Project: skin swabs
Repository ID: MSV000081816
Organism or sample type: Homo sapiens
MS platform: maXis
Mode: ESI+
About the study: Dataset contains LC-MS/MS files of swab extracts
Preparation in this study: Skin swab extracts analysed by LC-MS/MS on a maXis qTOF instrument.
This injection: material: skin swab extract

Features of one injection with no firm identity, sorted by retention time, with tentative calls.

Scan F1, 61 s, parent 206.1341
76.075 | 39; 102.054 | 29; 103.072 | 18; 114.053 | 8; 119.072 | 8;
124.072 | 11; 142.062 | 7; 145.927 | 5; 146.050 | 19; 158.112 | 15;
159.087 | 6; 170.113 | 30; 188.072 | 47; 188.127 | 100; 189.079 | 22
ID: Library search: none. No formula scored well. Precursor loses 2 H2O to 170.113.

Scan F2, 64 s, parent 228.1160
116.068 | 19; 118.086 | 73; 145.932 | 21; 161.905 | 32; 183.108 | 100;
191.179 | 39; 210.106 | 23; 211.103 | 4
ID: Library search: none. No formula scored well. Precursor loses H2O to 210.106.

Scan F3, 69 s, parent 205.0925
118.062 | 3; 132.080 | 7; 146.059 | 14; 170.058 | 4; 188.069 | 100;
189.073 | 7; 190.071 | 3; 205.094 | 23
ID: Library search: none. Tentative formulas, best first: C9H12F3N2+ (32% of fragment height); C9H14N2NaO2+ (67% of fragment height).

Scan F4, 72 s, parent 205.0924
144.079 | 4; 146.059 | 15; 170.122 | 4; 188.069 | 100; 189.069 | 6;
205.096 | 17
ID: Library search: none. Tentative formulas, best first: C9H12F3N2+ (28% of fragment height).

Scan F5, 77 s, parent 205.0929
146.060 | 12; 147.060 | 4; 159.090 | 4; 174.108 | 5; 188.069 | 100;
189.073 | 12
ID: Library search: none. Tentative formulas, best first: C9H12F3N2+ (37% of fragment height).

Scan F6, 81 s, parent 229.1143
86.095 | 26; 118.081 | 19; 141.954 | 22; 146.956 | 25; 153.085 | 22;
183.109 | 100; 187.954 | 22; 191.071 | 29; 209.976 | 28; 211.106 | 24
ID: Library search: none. No formula scored well. Precursor loses CH2O2 to 183.109. Low-mass fragments fit 86.095 C5H12N+. Possible markers: 86.095 (leucine or isoleucine immonium).

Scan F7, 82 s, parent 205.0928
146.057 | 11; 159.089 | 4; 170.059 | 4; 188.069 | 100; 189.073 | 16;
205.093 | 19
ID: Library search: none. Tentative formulas, best first: C9H12F3N2+ (34% of fragment height); C9H14N2NaO2+ (56% of fragment height).

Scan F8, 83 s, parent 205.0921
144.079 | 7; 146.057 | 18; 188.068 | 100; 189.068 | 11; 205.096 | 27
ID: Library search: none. Tentative formulas, best first: C9H14N2NaO2+ (64% of fragment height).

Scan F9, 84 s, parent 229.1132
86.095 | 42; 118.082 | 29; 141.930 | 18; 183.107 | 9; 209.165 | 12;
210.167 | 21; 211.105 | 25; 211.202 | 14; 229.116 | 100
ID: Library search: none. No formula scored well. Precursor loses CH2O2 to 183.107. Low-mass fragments fit 86.095 C5H12N+. Possible markers: 86.095 (leucine or isoleucine immonium).

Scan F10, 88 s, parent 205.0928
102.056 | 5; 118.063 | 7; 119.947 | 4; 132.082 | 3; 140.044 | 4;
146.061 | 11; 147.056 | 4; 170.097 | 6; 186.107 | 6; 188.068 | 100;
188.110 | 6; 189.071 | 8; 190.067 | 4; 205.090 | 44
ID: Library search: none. Tentative formulas, best first: C9H12F3N2+ (28% of fragment height); C9H14N2NaO2+ (55% of fragment height).

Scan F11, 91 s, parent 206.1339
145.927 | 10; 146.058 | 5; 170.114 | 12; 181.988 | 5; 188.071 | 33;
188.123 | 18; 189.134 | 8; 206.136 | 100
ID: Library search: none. No formula scored well. Precursor loses H2O to 188.123, 2 H2O to 170.114.

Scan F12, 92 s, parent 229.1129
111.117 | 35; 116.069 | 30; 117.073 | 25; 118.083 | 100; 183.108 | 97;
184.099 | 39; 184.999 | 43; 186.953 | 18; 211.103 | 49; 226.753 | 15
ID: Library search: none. No formula scored well. Precursor loses H2O to 211.103, CH2O2 to 183.108. Low-mass fragments fit 111.117 C8H15+.

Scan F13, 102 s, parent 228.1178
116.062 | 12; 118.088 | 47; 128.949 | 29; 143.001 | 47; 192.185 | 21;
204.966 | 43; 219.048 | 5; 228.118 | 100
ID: Best ion formula, uncertain: C9H19NNaO4+. This ion alone may not settle the call.

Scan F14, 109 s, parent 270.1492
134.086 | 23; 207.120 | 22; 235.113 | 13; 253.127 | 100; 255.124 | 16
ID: Best ion formula, uncertain: C17H20NO2+. Some main peaks are unassigned, so the spectrum may be mixed.

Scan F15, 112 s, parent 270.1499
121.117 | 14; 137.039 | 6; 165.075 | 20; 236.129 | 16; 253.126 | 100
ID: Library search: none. Tentative formulas, best first: C14H24NO2S+ (69% of fragment height).

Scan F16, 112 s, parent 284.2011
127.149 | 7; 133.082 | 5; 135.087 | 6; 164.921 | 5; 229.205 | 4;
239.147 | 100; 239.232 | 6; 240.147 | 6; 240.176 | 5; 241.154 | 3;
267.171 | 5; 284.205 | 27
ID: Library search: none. Tentative formulas, best first: C16H30NOS+ (44% of fragment height). Low-mass fragments fit 127.149 C9H19+.
